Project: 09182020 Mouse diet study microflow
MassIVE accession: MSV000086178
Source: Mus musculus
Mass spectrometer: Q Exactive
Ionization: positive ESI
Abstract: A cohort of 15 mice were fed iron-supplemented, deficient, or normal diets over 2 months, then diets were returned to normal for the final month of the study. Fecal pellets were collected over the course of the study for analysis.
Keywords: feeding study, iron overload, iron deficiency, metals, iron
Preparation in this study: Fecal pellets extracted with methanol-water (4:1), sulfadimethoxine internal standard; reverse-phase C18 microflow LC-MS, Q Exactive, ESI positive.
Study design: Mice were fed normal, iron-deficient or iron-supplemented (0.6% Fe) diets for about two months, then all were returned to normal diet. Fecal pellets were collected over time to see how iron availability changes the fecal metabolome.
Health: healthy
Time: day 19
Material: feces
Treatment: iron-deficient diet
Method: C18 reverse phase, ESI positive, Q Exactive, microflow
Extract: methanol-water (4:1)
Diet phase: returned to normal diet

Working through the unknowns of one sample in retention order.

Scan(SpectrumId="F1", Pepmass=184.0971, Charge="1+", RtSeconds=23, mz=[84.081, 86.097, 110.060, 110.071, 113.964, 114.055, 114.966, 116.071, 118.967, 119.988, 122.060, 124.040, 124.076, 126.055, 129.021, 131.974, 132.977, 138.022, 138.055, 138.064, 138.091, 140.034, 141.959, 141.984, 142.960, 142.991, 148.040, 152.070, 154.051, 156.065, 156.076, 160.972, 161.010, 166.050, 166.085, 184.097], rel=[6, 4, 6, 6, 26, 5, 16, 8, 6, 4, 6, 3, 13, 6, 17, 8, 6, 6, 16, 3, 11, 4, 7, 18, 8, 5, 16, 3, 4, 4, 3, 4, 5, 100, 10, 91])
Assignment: Best ion formula, uncertain: C9H14NO3+. Possibly formed in the source.

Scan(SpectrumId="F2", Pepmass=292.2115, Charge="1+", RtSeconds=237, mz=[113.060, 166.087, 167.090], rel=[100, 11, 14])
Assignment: Ion C14H30NO5+, likely [M+NH4]+ of C14H26O5; structure open.
Ranked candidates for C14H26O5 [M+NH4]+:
2-[2-(2-butoxyethoxy)ethoxy]ethyl 2-methylprop-2-enoate, C=C(C)C(=O)OCCOCCOCCOCCCC: 11%
not listed: 89%
Peak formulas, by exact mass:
113.060 = C6H9O2+

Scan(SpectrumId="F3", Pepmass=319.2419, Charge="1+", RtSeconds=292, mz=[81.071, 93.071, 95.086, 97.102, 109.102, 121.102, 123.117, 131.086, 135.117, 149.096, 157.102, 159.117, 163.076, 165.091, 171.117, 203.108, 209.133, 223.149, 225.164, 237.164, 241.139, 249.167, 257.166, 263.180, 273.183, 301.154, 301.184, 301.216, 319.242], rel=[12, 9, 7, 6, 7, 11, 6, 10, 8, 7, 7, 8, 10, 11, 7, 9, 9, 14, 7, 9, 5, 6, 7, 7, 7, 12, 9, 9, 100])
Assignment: Best ion formula, uncertain: C24H31+. Another ion of the same compound would help confirm this.
Peak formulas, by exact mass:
81.071 = C6H9+
93.071 = C7H9+
95.086 = C7H11+
97.102 = C7H13+
109.102 = C8H13+
123.117 = C9H15+
131.086 = C10H11+
135.117 = C10H15+
157.102 = C12H13+
159.117 = C12H15+
171.117 = C13H15+
209.133 = C16H17+
223.149 = C17H19+
225.164 = C17H21+
237.164 = C18H21+
263.180 = C20H23+
319.242 = C24H31+ precursor

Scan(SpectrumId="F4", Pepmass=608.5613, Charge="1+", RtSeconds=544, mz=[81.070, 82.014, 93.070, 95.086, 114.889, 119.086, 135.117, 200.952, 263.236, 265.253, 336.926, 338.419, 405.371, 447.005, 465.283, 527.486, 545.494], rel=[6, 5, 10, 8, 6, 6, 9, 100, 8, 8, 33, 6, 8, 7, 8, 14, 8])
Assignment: Ion formula C38H74NO4+; adduct and structure open. Some main peaks are unassigned, so the spectrum may be mixed.
